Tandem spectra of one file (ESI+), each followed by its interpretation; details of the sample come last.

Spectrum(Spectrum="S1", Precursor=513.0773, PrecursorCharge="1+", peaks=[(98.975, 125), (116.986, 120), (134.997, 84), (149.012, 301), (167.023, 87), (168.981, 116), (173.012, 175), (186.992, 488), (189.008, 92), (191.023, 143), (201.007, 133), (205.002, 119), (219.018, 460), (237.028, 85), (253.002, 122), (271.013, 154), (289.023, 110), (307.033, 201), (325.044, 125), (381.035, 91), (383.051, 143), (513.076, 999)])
Formula candidates: C14H27O16P2+ (96% of fragment height). The first would be C14H26O16P2 as [M+H]+. Assuming C14H27O16P2+: peaks explained: 383.051 C9H21O12P2+, 381.035 C9H19O12P2+, 325.044 C7H19O10P2+, 307.033 C7H17O9P2+, 289.023 C7H15O8P2+, 271.013 C7H13O7P2+, 253.002 C7H11O6P2+, 237.028 C4H15O7P2+, 219.018 C4H13O6P2+, 205.002 C3H11O6P2+, 201.007 C4H11O5P2+, 191.023 C3H13O5P2+, 189.008 C3H11O5P2+, 186.992 C3H9O5P2+, 173.012 C3H11O4P2+, 168.981 C3H7O4P2+, 149.012 CH11O4P2+, 116.986 H7O3P2+. Precursor loses C5H8O4 to 381.035. Elutes at 2.1 min.

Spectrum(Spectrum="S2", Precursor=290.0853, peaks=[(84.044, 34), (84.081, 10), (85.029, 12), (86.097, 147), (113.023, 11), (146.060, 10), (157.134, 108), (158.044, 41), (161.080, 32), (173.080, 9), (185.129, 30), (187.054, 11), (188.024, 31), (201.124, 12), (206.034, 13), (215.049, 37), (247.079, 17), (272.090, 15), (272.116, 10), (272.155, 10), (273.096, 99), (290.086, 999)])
Precursor loses HNCO to 247.079, C5H8O4 to 158.044. Small ions: 113.023 C5H5O3+, 86.097 C5H12N+, 85.029 C4H5O2+, 84.081 C5H10N+, 84.044 C4H6NO+. Often a marker: 86.097 (leucine or isoleucine immonium), 84.044 (glutamate or glutamine fragment); isomers are possible. Elutes at 2.2 min.

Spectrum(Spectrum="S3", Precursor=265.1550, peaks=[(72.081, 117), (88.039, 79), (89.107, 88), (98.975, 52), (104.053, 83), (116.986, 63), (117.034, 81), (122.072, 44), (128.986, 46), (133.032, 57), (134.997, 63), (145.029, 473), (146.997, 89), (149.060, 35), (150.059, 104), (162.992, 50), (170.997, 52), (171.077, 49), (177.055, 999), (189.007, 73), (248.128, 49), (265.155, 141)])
[M+H]+ of C14H20N2O3, probably Feruloylputrescine, COc1cc(C=CC(=O)NCCCCN)ccc1O. Likely class: Cinnamic acids and derivatives. (p = 0.83). Elutes at 2.3 min.
Assigned peaks: 265.155: C14H21N2O3+ (precursor); 248.128: C14H18NO3+ (loss of NH3); 177.055: C10H9O3+ feruloyl acylium; 171.077: C7H11N2O3+ (loss of C7H10); 145.029: C9H5O2+ (loss of C5H16N2O); 117.034: C8H5O+ (loss of C6H16N2O2); 89.107: C4H13N2+ (loss of C10H8O3); 88.039: C3H6NO2+ (loss of C11H15NO); 72.081: C4H10N+ (loss of C10H11NO3)
Structure candidates for C14H20N2O3 [M+H]+, most likely first: Feruloylputrescine, COc1cc(C=CC(=O)NCCCCN)ccc1O, p=83%; COc1ccc(C=CC(=O)NCCCCN)cc1O, p=4%; none of these, p=13%

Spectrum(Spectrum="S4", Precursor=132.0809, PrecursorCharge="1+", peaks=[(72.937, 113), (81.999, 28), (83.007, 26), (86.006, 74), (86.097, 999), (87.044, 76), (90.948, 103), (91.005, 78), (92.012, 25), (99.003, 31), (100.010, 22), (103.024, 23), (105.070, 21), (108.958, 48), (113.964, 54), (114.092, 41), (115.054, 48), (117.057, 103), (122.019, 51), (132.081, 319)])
Best ion formula, uncertain: C9H10N+. Much of the strong signal is not assigned to this ion. Elutes at 2.5 min.

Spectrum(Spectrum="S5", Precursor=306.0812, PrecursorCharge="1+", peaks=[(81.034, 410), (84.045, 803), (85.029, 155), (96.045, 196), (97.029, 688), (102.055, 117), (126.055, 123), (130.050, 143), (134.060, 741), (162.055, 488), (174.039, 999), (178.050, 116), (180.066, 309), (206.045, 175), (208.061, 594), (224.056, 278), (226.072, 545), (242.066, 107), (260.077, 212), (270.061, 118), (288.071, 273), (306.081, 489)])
Reads as calcium adduct ion (CaC5H20N3O9+). (p = 0.52). Elutes at 2.8 min.

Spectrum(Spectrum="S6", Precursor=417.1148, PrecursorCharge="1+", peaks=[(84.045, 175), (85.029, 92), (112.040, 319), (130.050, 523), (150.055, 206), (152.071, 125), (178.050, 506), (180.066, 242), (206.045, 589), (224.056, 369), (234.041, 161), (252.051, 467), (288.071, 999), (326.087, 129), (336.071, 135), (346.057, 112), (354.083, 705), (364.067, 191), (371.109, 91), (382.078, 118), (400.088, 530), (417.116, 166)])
Best ion formula, uncertain: C16H21N2O11+. (p = 0.57). Elutes at 4.4 min.
Assigned peaks: 417.116: C16H21N2O11+ (precursor); 400.088: C16H18NO11+ (loss of NH3); 382.078: C16H16NO10+ (loss of H2O + NH3); 371.109: C15H19N2O9+ (loss of CH2O2); 364.067: C16H14NO9+ (loss of 2 H2O + NH3); 354.083: C15H16NO9+ (loss of CH5NO2); 346.057: C16H12NO8+ (loss of H9NO3); 336.071: C15H14NO8+ (loss of CH7NO3); 326.087: C14H16NO8+ (loss of C2H5NO3); 288.071: C11H14NO8+ (loss of C5H7NO3); 252.051: C11H10NO6+ (loss of C5H11NO5); 234.041: C11H8NO5+ (loss of C5H13NO6); 224.056: C10H10NO5+ (loss of C6H11NO6); 206.045: C10H8NO4+; 180.066: C9H10NO3+; 178.050: C9H8NO3+; 152.071: C8H10NO2+; 150.055: C8H8NO2+; 130.050: C5H8NO3+; 112.040: C5H6NO2+; 85.029: C4H5O2+; 84.045: C4H6NO+

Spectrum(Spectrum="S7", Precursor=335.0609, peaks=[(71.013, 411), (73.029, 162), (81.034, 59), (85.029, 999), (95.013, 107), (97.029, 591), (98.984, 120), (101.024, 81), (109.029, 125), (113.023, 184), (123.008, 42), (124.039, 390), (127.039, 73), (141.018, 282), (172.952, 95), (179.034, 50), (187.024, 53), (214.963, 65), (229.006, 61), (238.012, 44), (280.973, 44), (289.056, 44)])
Best ion formula, uncertain: C12H15O11+. (p = 0.50). Elutes at 4.5 min.
Assigned peaks: 289.056: C11H13O9+ (loss of CH2O2); 187.024: C7H7O6+ (loss of C5H8O5); 179.034: C9H7O4+ (loss of C3H8O7); 141.018: C6H5O4+ (loss of C6H10O7); 127.039: C6H7O3+; 113.023: C5H5O3+; 109.029: C6H5O2+; 101.024: C4H5O3+; 97.029: C5H5O2+; 95.013: C5H3O2+; 85.029: C4H5O2+; 81.034: C5H5O+; 73.029: C3H5O2+; 71.013: C3H3O2+

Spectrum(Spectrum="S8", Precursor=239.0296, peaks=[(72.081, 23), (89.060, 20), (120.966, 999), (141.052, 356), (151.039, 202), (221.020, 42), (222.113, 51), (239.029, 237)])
Ion C5H13NaO7P+, likely [M+Na]+ of C5H13O7P; structure open. Much of the strong signal is not assigned to this ion. Elutes at 4.6 min.

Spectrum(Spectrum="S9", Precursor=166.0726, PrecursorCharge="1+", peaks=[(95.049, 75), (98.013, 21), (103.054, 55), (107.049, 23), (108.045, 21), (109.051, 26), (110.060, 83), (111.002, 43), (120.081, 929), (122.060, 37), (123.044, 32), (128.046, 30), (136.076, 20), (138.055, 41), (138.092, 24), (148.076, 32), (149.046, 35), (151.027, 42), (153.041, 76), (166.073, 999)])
Best ion formula, uncertain: C6H8N5O+. Elutes at 5.1 min.

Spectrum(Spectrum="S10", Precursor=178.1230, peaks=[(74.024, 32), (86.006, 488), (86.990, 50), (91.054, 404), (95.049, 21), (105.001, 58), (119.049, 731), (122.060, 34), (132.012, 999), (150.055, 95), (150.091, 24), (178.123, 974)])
Composition C11H16NO+; not identified further. Elutes at 5.3 min.

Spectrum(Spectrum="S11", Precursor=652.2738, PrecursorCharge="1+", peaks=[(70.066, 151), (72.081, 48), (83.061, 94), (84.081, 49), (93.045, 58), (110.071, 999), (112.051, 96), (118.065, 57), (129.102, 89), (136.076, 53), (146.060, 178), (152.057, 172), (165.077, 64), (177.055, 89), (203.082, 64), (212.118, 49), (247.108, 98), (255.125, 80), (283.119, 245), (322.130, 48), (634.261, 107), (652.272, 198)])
Ion C31H38N7O9+, likely [M+H]+ of C31H37N7O9; structure open. Likely class: Polypeptides. (p = 0.87). Elutes at 7.7 min.
Assigned peaks: 652.272: C31H38N7O9+ (precursor); 634.261: C31H36N7O8+ (loss of H2O); 255.125: C14H15N4O+; 247.108: C13H15N2O3+; 212.118: C13H14N3+; 203.082: C11H11N2O2+; 177.055: C10H9O3+; 165.077: C7H9N4O+; 152.057: C5H6N5O+; 146.060: C9H8NO+; 136.076: C8H10NO+; 129.102: C6H13N2O+; 118.065: C8H8N+; 112.051: C4H6N3O+; 110.071: C5H8N3+; 93.045: C5H5N2+; 84.081: C5H10N+; 83.061: C4H7N2+; 72.081: C4H10N+; 70.066: C4H8N+

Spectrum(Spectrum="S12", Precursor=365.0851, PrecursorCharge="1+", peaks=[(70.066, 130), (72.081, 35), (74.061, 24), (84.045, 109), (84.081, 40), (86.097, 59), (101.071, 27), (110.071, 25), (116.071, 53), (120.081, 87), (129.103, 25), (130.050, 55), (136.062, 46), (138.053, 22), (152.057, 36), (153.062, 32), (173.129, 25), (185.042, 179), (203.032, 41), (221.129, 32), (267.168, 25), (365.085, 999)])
Precursor loses C6H10O5 to 203.032. Small ions: 136.062 C5H6N5+, 130.050 C5H8NO3+, 129.103 C6H13N2O+, 120.081 C8H10N+, 116.071 C5H10NO2+, 110.071 C5H8N3+, 101.071 C4H9N2O+, 86.097 C5H12N+, 84.081 C5H10N+, 84.045 C4H6NO+, 74.061 C3H8NO+, 72.081 C4H10N+, 70.066 C4H8N+. Often a marker: 136.062 (protonated adenine), 120.081 (phenylalanine immonium), 86.097 (leucine or isoleucine immonium); isomers are possible. Elutes at 7.9 min.

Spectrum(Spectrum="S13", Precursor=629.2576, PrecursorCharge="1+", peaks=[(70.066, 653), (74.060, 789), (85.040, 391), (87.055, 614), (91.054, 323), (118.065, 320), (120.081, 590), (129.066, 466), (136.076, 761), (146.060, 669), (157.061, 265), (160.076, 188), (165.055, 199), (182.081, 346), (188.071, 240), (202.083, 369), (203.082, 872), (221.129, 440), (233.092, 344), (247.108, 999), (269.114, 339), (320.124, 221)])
Formula candidates: C28H41N2O14+ (97% of fragment height). Small ions: 157.061 C6H9N2O3+, 136.076 C8H10NO+, 129.066 C5H9N2O2+, 120.081 C8H10N+, 118.065 C8H8N+, 91.054 C7H7+, 87.055 C3H7N2O+, 85.040 C3H5N2O+, 74.060 C3H8NO+, 70.066 C4H8N+. Often a marker: 136.076 (tyrosine immonium), 120.081 (phenylalanine immonium), 91.054 (benzyl or tropylium); isomers are possible. Elutes at 7.9 min.

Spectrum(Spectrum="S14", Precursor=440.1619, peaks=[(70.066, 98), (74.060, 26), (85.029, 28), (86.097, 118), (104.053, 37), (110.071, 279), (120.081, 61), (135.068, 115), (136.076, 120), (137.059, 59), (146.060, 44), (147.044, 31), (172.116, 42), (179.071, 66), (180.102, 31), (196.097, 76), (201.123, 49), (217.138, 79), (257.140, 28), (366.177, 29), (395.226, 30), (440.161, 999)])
Small ions: 120.081 C8H10N+, 110.071 C5H8N3+, 86.097 C5H12N+, 85.029 C4H5O2+, 74.060 C3H8NO+, 70.066 C4H8N+. Often a marker: 120.081 (phenylalanine immonium), 110.071 (histidine immonium), 86.097 (leucine or isoleucine immonium); isomers are possible. Elutes at 8.4 min.

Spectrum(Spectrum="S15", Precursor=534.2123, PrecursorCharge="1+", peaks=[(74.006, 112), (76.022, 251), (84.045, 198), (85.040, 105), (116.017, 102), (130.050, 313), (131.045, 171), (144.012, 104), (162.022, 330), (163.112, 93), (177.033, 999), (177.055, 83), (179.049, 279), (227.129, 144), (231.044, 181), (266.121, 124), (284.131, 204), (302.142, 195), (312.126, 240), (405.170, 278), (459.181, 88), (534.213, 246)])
Formula candidates: C22H36N3O10S+ (100% of fragment height). Precursor loses C5H7NO3 to 405.170. Small ions: 163.112 C11H15O+, 130.050 C5H8NO3+, 85.040 C3H5N2O+, 84.045 C4H6NO+. Often a marker: 84.045 (glutamate or glutamine fragment); isomers are possible. Elutes at 8.9 min.

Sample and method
Source given for the study: Solanum lycopersicum
Mass spectrometer: Q Exactive
Preparation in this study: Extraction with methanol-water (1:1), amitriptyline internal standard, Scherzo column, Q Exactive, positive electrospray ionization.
Sample: method: Scherzo column, positive ESI, Q Exactive; extract: methanol-water (1:1)
Data set: Tomato Endophyte Positive Mode
Keywords: Tomato, Endophyte
